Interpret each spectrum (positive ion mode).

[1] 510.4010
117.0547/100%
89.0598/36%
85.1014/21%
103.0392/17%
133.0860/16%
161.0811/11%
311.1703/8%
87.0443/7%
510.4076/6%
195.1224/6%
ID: Tentatively CCCCCCCCCCCCCOCCOCCOCCOCCOCCOCC(=O)OC or a related isomer (C26H52O8, [M+NH4]+). Class: Carboxylic acids and derivatives. Confidence 0.51. It comes off at 11.2 min.
Annotated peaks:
85.1014: C6H13+
87.0443: C4H7O2+
89.0598: C4H9O2+
103.0392: C4H7O3+
117.0547: C5H9O3+
133.0860: C6H13O3+
161.0811: C7H13O4+
195.1224: C8H19O5+
311.1703: C13H27O8+ (loss of C13H29N)
Ranked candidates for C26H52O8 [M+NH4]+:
51% CCCCCCCCCCCCCOCCOCCOCCOCCOCCOCC(=O)OC
49% other

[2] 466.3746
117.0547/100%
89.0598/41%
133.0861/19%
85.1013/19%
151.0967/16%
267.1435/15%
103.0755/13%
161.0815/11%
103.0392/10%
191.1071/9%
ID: Tentatively CCCCCCCCCCCCCOCCOCCOCCOCCOCC(=O)OC or a related isomer (C24H48O7, [M+NH4]+). Confidence 0.59. It comes off at 11.2 min.
Annotated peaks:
85.1013: C6H13+
103.0392: C4H7O3+
103.0755: C5H11O2+
117.0547: C5H9O3+
151.0967: C6H15O4+
161.0815: C7H13O4+
191.1071: C12H15O2+
267.1435: C11H23O7+ (loss of C13H29N)
Ranked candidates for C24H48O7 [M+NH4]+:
59% CCCCCCCCCCCCCOCCOCCOCCOCCOCC(=O)OC
41% other

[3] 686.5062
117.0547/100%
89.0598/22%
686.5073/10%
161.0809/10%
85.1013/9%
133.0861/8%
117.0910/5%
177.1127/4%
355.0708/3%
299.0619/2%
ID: Tentatively CCCCCCCCCCCCCOCCOCCOCCOCCOCCOCCOCCOCCOCCOCC(=O)OC or a related isomer (C34H68O12, [M+NH4]+). Class: Carboxylic acids and derivatives. Confidence 0.58. It comes off at 11.2 min.
Annotated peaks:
85.1013: C6H13+
89.0598: C4H9O2+
117.0547: C5H9O3+
117.0910: C6H13O2+
133.0861: C6H13O3+
161.0809: C7H13O4+
177.1127: C8H17O4+
686.5073: precursor
Ranked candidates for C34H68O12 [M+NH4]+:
58% CCCCCCCCCCCCCOCCOCCOCCOCCOCCOCCOCCOCCOCCOCC(=O)OC
42% other

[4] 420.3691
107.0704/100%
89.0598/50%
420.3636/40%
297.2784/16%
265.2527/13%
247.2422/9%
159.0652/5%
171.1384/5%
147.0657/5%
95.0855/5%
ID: Likely formula C23H46O5 ([M+NH4]+, ion C23H50NO5+). Confidence 0.75. It comes off at 11.2 min.
Annotated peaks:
95.0855: C7H11+
107.0704: C4H11O3+
147.0657: C6H11O4+
159.0652: C7H11O4+
171.1384: C10H19O2+

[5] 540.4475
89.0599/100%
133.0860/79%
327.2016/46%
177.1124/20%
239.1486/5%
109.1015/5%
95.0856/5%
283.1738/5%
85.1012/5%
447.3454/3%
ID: Tentatively CCCCCCCCCCCCCCOCCOCCOCCOCCOCCOCCOCCO or a related isomer (C28H58O8, [M+NH4]+). Class: Organooxygen compounds. Confidence 0.59. It comes off at 11.2 min.
Annotated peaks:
85.1012: C6H13+
95.0856: C7H11+
109.1015: C8H13+
239.1486: C10H23O6+
327.2016: C14H31O8+
Ranked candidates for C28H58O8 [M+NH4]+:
59% CCCCCCCCCCCCCCOCCOCCOCCOCCOCCOCCOCCO
41% other

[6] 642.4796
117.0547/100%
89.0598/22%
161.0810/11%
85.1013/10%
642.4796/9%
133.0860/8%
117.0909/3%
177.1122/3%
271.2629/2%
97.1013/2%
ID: Tentatively CCCCCCCCCCCCCOCCOCCOCCOCCOCCOCCOCCOCCOCC(=O)OC or a related isomer (C32H64O11, [M+NH4]+). Class: Carboxylic acids and derivatives. Confidence 0.57. It comes off at 11.2 min.
Annotated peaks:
85.1013: C6H13+
89.0598: C4H9O2+
117.0547: C5H9O3+
133.0860: C6H13O3+
161.0810: C7H13O4+
642.4796: precursor
Ranked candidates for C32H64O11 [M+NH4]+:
57% CCCCCCCCCCCCCOCCOCCOCCOCCOCCOCCOCCOCCOCC(=O)OC
43% other

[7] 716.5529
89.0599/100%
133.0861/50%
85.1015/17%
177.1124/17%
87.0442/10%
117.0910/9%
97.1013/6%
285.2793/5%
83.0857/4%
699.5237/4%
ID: Tentatively CCCCCCCCCCCCCCOCCOCCOCCOCCOCCOCCOCCOCCOCCOCCOCCO or a related isomer (C36H74O12, [M+NH4]+). Class: Organooxygen compounds. Confidence 0.69. It comes off at 11.3 min.
Annotated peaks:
83.0857: C6H11+
85.1015: C6H13+
87.0442: C4H7O2+
89.0599: C4H9O2+
97.1013: C7H13+
117.0910: C6H13O2+
133.0861: C6H13O3+
177.1124: C8H17O4+
285.2793: C18H37O2+
Ranked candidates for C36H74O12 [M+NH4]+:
69% CCCCCCCCCCCCCCOCCOCCOCCOCCOCCOCCOCCOCCOCCOCCOCCO
31% other

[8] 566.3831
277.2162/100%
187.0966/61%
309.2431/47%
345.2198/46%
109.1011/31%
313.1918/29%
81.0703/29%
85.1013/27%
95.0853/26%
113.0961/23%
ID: Fragments with one fitting formula: 113.0961 C7H13O+, 109.1011 C8H13+, 95.0853 C7H11+, 85.1013 C6H13+, 81.0703 C6H9+. Ranked ion formulas (unconfirmed): C28H57NO8P+ 0.34. It comes off at 11.3 min.

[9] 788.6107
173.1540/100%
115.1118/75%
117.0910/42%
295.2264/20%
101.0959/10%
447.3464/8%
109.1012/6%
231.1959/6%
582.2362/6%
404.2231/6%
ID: Likely formula C40H82O13 ([M+NH4]+, ion C40H86NO13+). Class: Organooxygen compounds. Confidence 0.85. It comes off at 11.3 min.
Annotated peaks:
101.0959: C6H13O+
109.1012: C8H13+
115.1118: C7H15O+
117.0910: C6H13O2+
173.1540: C10H21O2+
231.1959: C13H27O3+
295.2264: C18H31O3+
Ranked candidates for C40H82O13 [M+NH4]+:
49% CCCCOCC(C)OCC(C)OCC(C)OCC(C)OCC(C)OCC(C)OCC(C)OCC(C)OCC(C)OCC(C)OCC(C)OCC(C)O
15% CCCCOC(C)COC(C)COC(C)COC(C)COC(C)COC(C)COC(C)COC(C)COC(C)COC(C)COC(C)COC(C)CO
36% other

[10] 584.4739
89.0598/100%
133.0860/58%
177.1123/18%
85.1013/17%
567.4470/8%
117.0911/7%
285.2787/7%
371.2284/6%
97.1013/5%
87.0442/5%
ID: Tentatively CCCCCCCCCCCCCCOCCOCCOCCOCCOCCOCCOCCOCCO or a related isomer (C30H62O9, [M+NH4]+). Class: Organooxygen compounds. Confidence 0.65. It comes off at 11.3 min.
Annotated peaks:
85.1013: C6H13+
87.0442: C4H7O2+
89.0598: C4H9O2+
97.1013: C7H13+
117.0911: C6H13O2+
133.0860: C6H13O3+
177.1123: C8H17O4+
285.2787: C18H37O2+
371.2284: C16H35O9+
567.4470: C30H63O9+ (loss of NH3)
Ranked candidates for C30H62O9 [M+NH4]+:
65% CCCCCCCCCCCCCCOCCOCCOCCOCCOCCOCCOCCOCCO
35% other

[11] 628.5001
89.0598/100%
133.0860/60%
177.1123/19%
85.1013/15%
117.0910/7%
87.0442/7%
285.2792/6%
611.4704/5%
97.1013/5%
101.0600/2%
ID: Tentatively CCCCCCCCCCCCCCOCCOCCOCCOCCOCCOCCOCCOCCOCCO or a related isomer (C32H66O10, [M+NH4]+). Class: Organooxygen compounds. Confidence 0.63. It comes off at 11.3 min.
Annotated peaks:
85.1013: C6H13+
87.0442: C4H7O2+
89.0598: C4H9O2+
97.1013: C7H13+
117.0910: C6H13O2+
133.0860: C6H13O3+
177.1123: C8H17O4+
285.2792: C18H37O2+
Ranked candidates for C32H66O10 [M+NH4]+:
63% CCCCCCCCCCCCCCOCCOCCOCCOCCOCCOCCOCCOCCOCCO
37% other

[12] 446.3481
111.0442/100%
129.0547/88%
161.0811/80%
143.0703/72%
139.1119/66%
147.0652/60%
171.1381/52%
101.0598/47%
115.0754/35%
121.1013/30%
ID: Tentatively 6-(2-hexadecanoyloxyethoxy)-6-oxohexanoic acid, CCCCCCCCCCCCCCCC(=O)OCCOC(=O)CCCCC(=O)O or a related isomer (C24H44O6, [M+NH4]+). Class: Fatty Acyls. Confidence 0.51. It comes off at 11.3 min.
Annotated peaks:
101.0598: C5H9O2+
111.0442: C6H7O2+
115.0754: C6H11O2+
121.1013: C9H13+
129.0547: C6H9O3+
139.1119: C9H15O+
143.0703: C7H11O3+
147.0652: C6H11O4+
161.0811: C7H13O4+
171.1381: C10H19O2+

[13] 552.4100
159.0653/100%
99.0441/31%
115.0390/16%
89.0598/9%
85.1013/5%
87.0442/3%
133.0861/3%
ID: Likely formula C28H54O9 ([M+NH4]+, ion C28H58NO9+). Class: Carboxylic acids and derivatives. Confidence 0.90. It comes off at 11.3 min.
Annotated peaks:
85.1013: C6H13+
89.0598: C4H9O2+
99.0441: C5H7O2+
115.0390: C5H7O3+
159.0653: C7H11O4+
Ranked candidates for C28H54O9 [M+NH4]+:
14% CCCCCCCCCCCCCOCCOCCOCCOCCOCCOC(=O)CCC(=O)OC (in silico)
3% CCCCCCCCCCCCCOCCOCCOCCOCCOCCOC(=O)CCCC(=O)O (in silico)
83% other

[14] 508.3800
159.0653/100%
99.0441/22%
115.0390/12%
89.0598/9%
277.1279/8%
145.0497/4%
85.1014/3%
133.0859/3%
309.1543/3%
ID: Fragments with one fitting formula: 159.0653 C7H11O4+, 115.0390 C5H7O3+, 99.0441 C5H7O2+, 89.0598 C4H9O2+. It comes off at 11.3 min.

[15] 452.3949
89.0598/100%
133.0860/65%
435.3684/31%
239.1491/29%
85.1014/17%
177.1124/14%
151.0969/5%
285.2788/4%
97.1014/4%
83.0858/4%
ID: [M+NH4]+ of C24H50O6; probably CCCCCCCCCCCCCCOCCOCCOCCOCCOCCO or a near isomer. Confidence 0.73. It comes off at 11.3 min.
Annotated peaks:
85.1014: C6H13+
97.1014: C7H13+
151.0969: C6H15O4+
239.1491: C10H23O6+
435.3684: C24H51O6+ (loss of NH3)
Ranked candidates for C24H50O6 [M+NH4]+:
73% CCCCCCCCCCCCCCOCCOCCOCCOCCOCCO
27% other

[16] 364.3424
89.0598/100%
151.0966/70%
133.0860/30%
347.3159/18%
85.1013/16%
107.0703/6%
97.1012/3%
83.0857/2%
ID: Tentatively 2-[2-(2-tetradecoxyethoxy)ethoxy]ethanol, CCCCCCCCCCCCCCOCCOCCOCCO or a related isomer (C20H42O4, [M+NH4]+). Class: Organooxygen compounds. Confidence 0.61. It comes off at 11.4 min.
Annotated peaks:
85.1013: C6H13+
107.0703: C4H11O3+
151.0966: C6H15O4+
347.3159: C20H43O4+ (loss of NH3)
Ranked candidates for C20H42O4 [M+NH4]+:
61% 2-[2-(2-tetradecoxyethoxy)ethoxy]ethanol, CCCCCCCCCCCCCCOCCOCCOCCO
39% other

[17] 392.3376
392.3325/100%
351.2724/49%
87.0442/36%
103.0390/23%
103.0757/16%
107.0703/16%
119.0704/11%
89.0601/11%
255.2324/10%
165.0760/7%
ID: Fragments with one fitting formula: 165.0760 C6H13O5+, 119.0704 C5H11O3+, 107.0703 C4H11O3+, 103.0757 C5H11O2+, 103.0390 C4H7O3+, 89.0601 C4H9O2+, 87.0442 C4H7O2+. Possible markers: 89.0601 (polyethylene glycol unit). It comes off at 11.4 min.

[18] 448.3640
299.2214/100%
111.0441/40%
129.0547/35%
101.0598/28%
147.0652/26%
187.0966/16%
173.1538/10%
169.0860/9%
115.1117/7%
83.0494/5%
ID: Likely formula C24H46O6 ([M+NH4]+, ion C24H50NO6+). Confidence 0.93. It comes off at 11.4 min.
Annotated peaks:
83.0494: C5H7O+
101.0598: C5H9O2+
111.0441: C6H7O2+
115.1117: C7H15O+
129.0547: C6H9O3+
147.0652: C6H11O4+
169.0860: C9H13O3+
173.1538: C10H21O2+
187.0966: C9H15O4+

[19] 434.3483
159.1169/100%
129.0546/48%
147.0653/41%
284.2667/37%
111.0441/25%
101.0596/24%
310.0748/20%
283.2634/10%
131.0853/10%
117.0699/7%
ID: Likely formula C23H44O6 ([M+NH4]+, ion C23H48NO6+). This scan alone may not settle the call. Confidence 0.88. It comes off at 11.4 min.
Annotated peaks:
101.0596: C5H9O2+
111.0441: C6H7O2+
117.0699: C9H9+
129.0546: C6H9O3+
131.0853: C10H11+
147.0653: C6H11O4+
159.1169: C12H15+
283.2634: C18H35O2+ (loss of C5H13NO4)

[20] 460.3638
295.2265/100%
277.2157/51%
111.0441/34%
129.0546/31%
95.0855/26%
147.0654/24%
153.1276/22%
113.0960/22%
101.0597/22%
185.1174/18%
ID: The ion is C25H50NO6+. This ion alone may not settle the call. Confidence 0.94. It comes off at 11.4 min.
Annotated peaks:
95.0855: C7H11+
101.0597: C5H9O2+
111.0441: C6H7O2+
113.0960: C7H13O+
129.0546: C6H9O3+
147.0654: C6H11O4+
153.1276: C10H17O+
185.1174: C10H17O3+

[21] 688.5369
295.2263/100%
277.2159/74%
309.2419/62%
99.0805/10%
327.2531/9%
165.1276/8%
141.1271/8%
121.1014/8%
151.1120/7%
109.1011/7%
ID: Best ion formula, uncertain: C38H74NO9+. The call may need more than this one scan. Confidence 0.64. It comes off at 11.4 min.
Annotated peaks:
99.0805: C6H11O+
109.1011: C8H13+
121.1014: C9H13+
141.1271: C9H17O+
151.1120: C10H15O+
165.1276: C11H17O+
277.2159: C18H29O2+
295.2263: C18H31O3+
309.2419: C19H33O3+
327.2531: C19H35O4+

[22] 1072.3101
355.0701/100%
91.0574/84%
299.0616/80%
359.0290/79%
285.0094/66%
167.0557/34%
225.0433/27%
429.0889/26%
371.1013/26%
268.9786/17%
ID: Reads as siloxane background ion. Confidence 0.95. It comes off at 11.5 min.

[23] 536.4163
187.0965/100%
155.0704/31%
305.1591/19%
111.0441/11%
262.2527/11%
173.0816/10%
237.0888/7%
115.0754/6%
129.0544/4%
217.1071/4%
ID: Ranked ion formulas (unconfirmed): C28H58NO8+ 0.62. If right, neutral C28H54O8, [M+NH4]+. If C28H58NO8+: fragments: 262.2527 C18H32N+, 217.1071 C10H17O5+, 187.0965 C9H15O4+, 173.0816 C8H13O4+, 155.0704 C8H11O3+, 129.0544 C6H9O3+, 115.0754 C6H11O2+, 111.0441 C6H7O2+. It comes off at 11.5 min.

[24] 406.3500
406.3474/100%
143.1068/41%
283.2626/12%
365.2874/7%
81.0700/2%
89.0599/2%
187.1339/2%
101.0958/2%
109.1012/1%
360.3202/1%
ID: Fragments with one fitting formula: 143.1068 C8H15O2+, 89.0599 C4H9O2+, 81.0700 C6H9+. It comes off at 11.5 min.

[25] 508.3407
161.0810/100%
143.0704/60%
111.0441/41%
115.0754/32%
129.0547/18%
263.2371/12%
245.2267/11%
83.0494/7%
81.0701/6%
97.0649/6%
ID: Fragments with one fitting formula: 161.0810 C7H13O4+, 143.0704 C7H11O3+, 129.0547 C6H9O3+, 115.0754 C6H11O2+, 111.0441 C6H7O2+, 97.0649 C6H9O+, 83.0494 C5H7O+, 81.0701 C6H9+. Ranked ion formulas (unconfirmed): C25H51NO7P+ 0.48; C32H46NO4+ 0.17. It comes off at 11.5 min.

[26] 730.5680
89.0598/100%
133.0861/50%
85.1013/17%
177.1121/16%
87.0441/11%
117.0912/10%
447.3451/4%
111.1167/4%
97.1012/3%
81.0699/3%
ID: Tentatively CCCCCCCCCCCCCCCOCCOCCOCCOCCOCCOCCOCCOCCOCCOCCOCCO or a related isomer (C37H76O12, [M+NH4]+). Class: Organooxygen compounds. Confidence 0.52. It comes off at 11.5 min.
Annotated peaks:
85.1013: C6H13+
87.0441: C4H7O2+
89.0598: C4H9O2+
117.0912: C6H13O2+
133.0861: C6H13O3+
177.1121: C8H17O4+
Ranked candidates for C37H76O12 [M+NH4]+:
41% CCCCCCCCCCCCCCCOCCOCCOCCOCCOCCOCCOCCOCCOCCOCCOCCO
59% other

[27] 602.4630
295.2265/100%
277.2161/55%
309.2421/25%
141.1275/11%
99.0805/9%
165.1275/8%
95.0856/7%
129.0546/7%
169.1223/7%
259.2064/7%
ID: Best ion formula, uncertain: C33H64NO8+. Confidence 0.75. It comes off at 11.5 min.
Annotated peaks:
95.0856: C7H11+
99.0805: C6H11O+
129.0546: C6H9O3+
141.1275: C9H17O+
165.1275: C11H17O+
169.1223: C10H17O2+
259.2064: C18H27O+
277.2161: C18H29O2+
295.2265: C18H31O3+
309.2421: C19H33O3+

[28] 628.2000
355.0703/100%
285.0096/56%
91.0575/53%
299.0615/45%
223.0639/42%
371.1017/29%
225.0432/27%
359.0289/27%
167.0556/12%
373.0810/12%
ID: Reads as siloxane background ion. Confidence 0.95. It comes off at 11.5 min.

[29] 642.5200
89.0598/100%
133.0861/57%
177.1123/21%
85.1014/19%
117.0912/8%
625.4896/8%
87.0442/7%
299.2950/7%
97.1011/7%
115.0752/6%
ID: Fragments with one fitting formula: 133.0861 C6H13O3+, 117.0912 C6H13O2+, 115.0752 C6H11O2+, 97.1011 C7H13+, 89.0598 C4H9O2+, 87.0442 C4H7O2+, 85.1014 C6H13+. Possible markers: 133.0861 (polyethylene glycol unit), 89.0598 (polyethylene glycol unit). It comes off at 11.5 min.

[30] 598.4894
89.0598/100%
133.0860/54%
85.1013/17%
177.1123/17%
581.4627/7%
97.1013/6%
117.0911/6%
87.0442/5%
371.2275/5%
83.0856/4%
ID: Tentatively CCCCCCCCCCCCCCCOCCOCCOCCOCCOCCOCCOCCOCCO or a related isomer (C31H64O9, [M+NH4]+). Class: Organooxygen compounds. Confidence 0.68. It comes off at 11.5 min.
Annotated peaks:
83.0856: C6H11+
85.1013: C6H13+
87.0442: C4H7O2+
97.1013: C7H13+
117.0911: C6H13O2+
371.2275: C16H35O9+
581.4627: C31H65O9+ (loss of NH3)
Ranked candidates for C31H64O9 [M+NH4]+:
68% CCCCCCCCCCCCCCCOCCOCCOCCOCCOCCOCCOCCOCCO
32% other

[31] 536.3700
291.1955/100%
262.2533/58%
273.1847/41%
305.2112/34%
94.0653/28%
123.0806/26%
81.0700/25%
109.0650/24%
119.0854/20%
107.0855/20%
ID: Best ion formula, uncertain: C29H50N3O6+. Confidence 0.54. It comes off at 11.6 min.
Annotated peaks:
81.0700: C6H9+
94.0653: C6H8N+
107.0855: C8H11+
109.0650: C7H9O+
119.0854: C9H11+
123.0806: C8H11O+
262.2533: C18H32N+
273.1847: C18H25O2+
291.1955: C18H27O3+
305.2112: C19H29O3+

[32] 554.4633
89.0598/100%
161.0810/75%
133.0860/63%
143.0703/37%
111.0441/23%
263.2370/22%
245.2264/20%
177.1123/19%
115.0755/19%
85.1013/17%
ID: Tentatively CCCCCCCCCCCCCCCOCCOCCOCCOCCOCCOCCOCCO or a related isomer (C29H60O8, [M+NH4]+). Confidence 0.51. It comes off at 11.6 min.
Annotated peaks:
85.1013: C6H13+
111.0441: C6H7O2+
115.0755: C6H11O2+
143.0703: C7H11O3+
161.0810: C7H13O4+
245.2264: C18H29+
263.2370: C18H31O+
Ranked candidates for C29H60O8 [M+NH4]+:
27% CCCCCCCCCCCCCCCOCCOCCOCCOCCOCCOCCOCCO
73% other

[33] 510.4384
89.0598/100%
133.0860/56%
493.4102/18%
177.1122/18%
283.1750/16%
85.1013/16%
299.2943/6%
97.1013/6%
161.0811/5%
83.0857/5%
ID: Tentatively CCCCCCCCCCCCCCCOCCOCCOCCOCCOCCOCCO or a related isomer (C27H56O7, [M+NH4]+). Confidence 0.50. It comes off at 11.6 min.
Annotated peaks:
83.0857: C6H11+
85.1013: C6H13+
97.1013: C7H13+
161.0811: C7H13O4+
283.1750: C12H27O7+
493.4102: C27H57O7+ (loss of NH3)
Ranked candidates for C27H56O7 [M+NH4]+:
50% CCCCCCCCCCCCCCCOCCOCCOCCOCCOCCOCCO
50% other

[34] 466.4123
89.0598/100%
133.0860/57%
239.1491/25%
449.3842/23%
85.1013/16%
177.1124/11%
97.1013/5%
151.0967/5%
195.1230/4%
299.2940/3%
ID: Tentatively CCCCCCCCCCCCCCCOCCOCCOCCOCCOCCO or a related isomer (C25H52O6, [M+NH4]+). Confidence 0.54. It comes off at 11.6 min.
Annotated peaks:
85.1013: C6H13+
97.1013: C7H13+
151.0967: C6H15O4+
239.1491: C10H23O6+
449.3842: C25H53O6+ (loss of NH3)
Ranked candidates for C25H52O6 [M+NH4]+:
54% CCCCCCCCCCCCCCCOCCOCCOCCOCCOCCO
46% other

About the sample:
Source given for the study: environmental samples
MS platform: Q Exactive
Extract: solid-phase extraction (PPL)
Material: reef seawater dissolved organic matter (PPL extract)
Setting: coral reef, Moorea
Data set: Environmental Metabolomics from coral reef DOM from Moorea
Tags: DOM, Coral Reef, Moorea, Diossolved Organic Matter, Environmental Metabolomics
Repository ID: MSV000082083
